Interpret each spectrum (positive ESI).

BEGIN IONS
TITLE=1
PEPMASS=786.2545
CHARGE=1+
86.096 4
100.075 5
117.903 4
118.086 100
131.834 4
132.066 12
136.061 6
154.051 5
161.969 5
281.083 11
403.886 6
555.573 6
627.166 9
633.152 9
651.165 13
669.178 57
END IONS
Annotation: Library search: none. No formula scored well. Fragments with one fitting formula: 132.066 C5H10NO3+, 118.086 C5H12NO2+, 100.075 C5H10NO+. RT 5.5 min.

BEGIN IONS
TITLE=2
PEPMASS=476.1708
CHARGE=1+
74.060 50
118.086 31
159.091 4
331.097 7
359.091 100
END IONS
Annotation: Tentative composition C27H26NO7+. Confidence 0.68. RT 5.5 min.
Peak formulas, by exact mass: 359.091 C22H15O5+; 331.097 C21H15O4+; 118.086 C5H12NO2+; 74.060 C3H8NO+
Chance of each structure for C27H25NO7 [M+H]+: CNC1CC(c2c(O)c3c(c4c(O)cc(C)cc24)C(=O)c2cccc(C=O)c2C3=O)OC(C)C1O (in silico): 0.12; CNC1C(O)C(C)OC(c2cccc3c(O)c4c(=O)oc5ccc(C)c6c5c4c(c23)CC6=O)C1O (in silico): 0.03; none of these: 0.85

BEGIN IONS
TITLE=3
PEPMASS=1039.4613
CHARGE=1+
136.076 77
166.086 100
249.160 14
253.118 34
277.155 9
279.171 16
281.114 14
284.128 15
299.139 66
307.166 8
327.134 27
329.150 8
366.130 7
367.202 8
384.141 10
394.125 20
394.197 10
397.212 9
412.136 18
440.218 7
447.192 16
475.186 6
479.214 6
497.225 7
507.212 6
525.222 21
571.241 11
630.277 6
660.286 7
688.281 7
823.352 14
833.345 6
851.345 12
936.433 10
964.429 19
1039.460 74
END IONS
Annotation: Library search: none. No formula scored well. Losses from the precursor: C2H5NO2 to 964.429. Fragments with one fitting formula: 136.076 C8H10NO+. RT 5.5 min.

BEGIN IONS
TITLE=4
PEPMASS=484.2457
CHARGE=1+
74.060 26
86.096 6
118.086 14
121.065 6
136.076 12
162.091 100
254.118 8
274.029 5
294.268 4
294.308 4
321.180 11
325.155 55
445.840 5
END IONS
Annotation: Tentative composition C26H34N3O6+. Likely class: Carboxylic acids and derivatives. Confidence 0.80. RT 5.5 min.
Peak formulas, by exact mass: 325.155 C19H21N2O3+; 321.180 C17H25N2O4+; 254.118 C16H16NO2+; 162.091 C10H12NO+; 136.076 C8H10NO+; 121.065 C8H9O+; 118.086 C5H12NO2+; 86.096 C5H12N+; 74.060 C3H8NO+

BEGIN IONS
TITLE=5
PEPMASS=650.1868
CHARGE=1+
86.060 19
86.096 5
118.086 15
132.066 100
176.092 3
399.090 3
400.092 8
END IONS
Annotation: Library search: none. No formula scored well. Fragments with one fitting formula: 132.066 C5H10NO3+, 118.086 C5H12NO2+, 86.060 C4H8NO+. RT 5.5 min.

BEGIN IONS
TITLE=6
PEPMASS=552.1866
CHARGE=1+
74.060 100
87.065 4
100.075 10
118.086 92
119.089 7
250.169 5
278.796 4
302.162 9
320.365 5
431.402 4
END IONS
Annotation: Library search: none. No formula scored well. Fragments with one fitting formula: 118.086 C5H12NO2+, 100.075 C5H10NO+, 74.060 C3H8NO+. RT 5.5 min.

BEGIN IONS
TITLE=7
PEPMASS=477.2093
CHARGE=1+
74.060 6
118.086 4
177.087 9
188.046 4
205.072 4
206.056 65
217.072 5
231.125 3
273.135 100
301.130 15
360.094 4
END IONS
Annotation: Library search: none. No formula scored well. Fragments with one fitting formula: 74.060 C3H8NO+. RT 5.6 min.

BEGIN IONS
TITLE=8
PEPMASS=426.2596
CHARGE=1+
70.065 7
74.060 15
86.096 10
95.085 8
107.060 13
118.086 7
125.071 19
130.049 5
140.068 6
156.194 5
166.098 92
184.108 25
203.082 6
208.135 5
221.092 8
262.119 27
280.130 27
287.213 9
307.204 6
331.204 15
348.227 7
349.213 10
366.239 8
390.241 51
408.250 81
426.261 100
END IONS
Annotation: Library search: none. No formula scored well. Fragments with one fitting formula: 166.098 C8H12N3O+, 125.071 C6H9N2O+, 118.086 C5H12NO2+, 107.060 C6H7N2+, 95.085 C7H11+, 74.060 C3H8NO+, 70.065 C4H8N+. RT 5.6 min.

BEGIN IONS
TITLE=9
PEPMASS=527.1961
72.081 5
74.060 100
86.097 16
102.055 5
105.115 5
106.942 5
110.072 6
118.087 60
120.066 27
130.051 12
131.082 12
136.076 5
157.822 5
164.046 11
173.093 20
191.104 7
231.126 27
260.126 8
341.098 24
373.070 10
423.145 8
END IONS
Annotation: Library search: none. No formula scored well. Fragments with one fitting formula: 136.076 C8H10NO+, 131.082 C5H11N2O2+, 102.055 C4H8NO2+, 86.097 C5H12N+, 74.060 C3H8NO+, 72.081 C4H10N+. RT 5.6 min.

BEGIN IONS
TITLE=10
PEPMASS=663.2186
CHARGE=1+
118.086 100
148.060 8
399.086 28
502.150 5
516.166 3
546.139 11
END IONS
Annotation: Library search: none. Formula candidates: C34H35N2O12+ (score 0.28, explains 97%). Fragments with one fitting formula: 118.086 C5H12NO2+. RT 5.6 min.

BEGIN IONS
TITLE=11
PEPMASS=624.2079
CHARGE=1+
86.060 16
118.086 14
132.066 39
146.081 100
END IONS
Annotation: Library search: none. Formula candidates: C32H34NO12+ (score 0.67, explains 88%). Under C32H34NO12+: fragment formulas: 146.081 C6H12NO3+, 132.066 C5H10NO3+, 118.086 C5H12NO2+, 86.060 C4H8NO+. RT 5.6 min.

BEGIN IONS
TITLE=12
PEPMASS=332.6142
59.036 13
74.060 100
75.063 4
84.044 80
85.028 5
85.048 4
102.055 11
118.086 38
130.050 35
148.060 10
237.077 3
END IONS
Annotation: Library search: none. No formula scored well. Fragments with one fitting formula: 130.050 C5H8NO3+, 118.086 C5H12NO2+, 102.055 C4H8NO2+, 85.028 C4H5O2+, 84.044 C4H6NO+, 74.060 C3H8NO+. RT 5.6 min.

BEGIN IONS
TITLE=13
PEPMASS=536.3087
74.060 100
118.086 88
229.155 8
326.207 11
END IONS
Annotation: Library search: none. No formula scored well. Fragments with one fitting formula: 118.086 C5H12NO2+, 74.060 C3H8NO+. RT 5.6 min.

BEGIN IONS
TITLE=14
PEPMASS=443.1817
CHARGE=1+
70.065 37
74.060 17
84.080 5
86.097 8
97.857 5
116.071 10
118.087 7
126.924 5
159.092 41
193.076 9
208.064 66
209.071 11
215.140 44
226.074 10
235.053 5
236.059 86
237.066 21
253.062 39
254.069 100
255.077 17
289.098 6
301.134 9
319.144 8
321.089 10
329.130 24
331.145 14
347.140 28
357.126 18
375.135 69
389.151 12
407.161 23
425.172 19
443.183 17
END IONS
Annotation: C23H27N2O7+; most likely C23H26N2O7 as [M+H]+. No structure assigned. Likely class: Diazanaphthalenes. Confidence 0.85. RT 5.6 min.
Peak formulas, by exact mass: 443.183 C23H27N2O7+ (precursor); 425.172 C23H25N2O6+ loss of H2O; 407.161 C23H23N2O5+ loss of 2 H2O; 389.151 C23H21N2O4+ loss of 3 H2O; 375.135 C22H19N2O4+ loss of CH8O3; 347.140 C21H19N2O3+ loss of C2H8O4; 319.144 C20H19N2O2+; 301.134 C20H17N2O+; 254.069 C14H10N2O3+•; 253.062 C14H9N2O3+; 237.066 C14H9N2O2+; 236.059 C14H8N2O2+•; 215.140 C10H19N2O3+; 209.071 C13H9N2O+; 208.064 C13H8N2O+•; 193.076 C13H9N2+; 159.092 C10H11N2+; 118.087 C5H12NO2+; 116.071 C5H10NO2+; 86.097 C5H12N+; 74.060 C3H8NO+; 70.065 C4H8N+

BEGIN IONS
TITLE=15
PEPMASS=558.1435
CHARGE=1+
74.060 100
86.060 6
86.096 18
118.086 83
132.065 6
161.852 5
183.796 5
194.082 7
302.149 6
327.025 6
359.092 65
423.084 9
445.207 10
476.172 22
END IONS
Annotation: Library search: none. No formula scored well. Fragments with one fitting formula: 132.065 C5H10NO3+, 118.086 C5H12NO2+, 86.096 C5H12N+, 86.060 C4H8NO+, 74.060 C3H8NO+. RT 5.6 min.

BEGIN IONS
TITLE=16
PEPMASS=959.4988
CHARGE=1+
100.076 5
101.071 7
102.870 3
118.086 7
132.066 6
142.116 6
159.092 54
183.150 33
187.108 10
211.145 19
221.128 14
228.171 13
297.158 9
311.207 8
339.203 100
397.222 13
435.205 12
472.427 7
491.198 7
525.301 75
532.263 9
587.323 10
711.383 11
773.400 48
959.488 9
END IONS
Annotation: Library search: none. No formula scored well. Fragments with one fitting formula: 159.092 C10H11N2+, 132.066 C5H10NO3+, 118.086 C5H12NO2+, 101.071 C4H9N2O+, 100.076 C5H10NO+. RT 5.6 min.

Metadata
Organism: Amycolatopsis japonicum
MS platform: Orbitrap ID-X
Preparation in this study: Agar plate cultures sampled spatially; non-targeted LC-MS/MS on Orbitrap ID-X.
Sample metadata: genotype: EDDS gene deletion mutant; setting: agar plate
Data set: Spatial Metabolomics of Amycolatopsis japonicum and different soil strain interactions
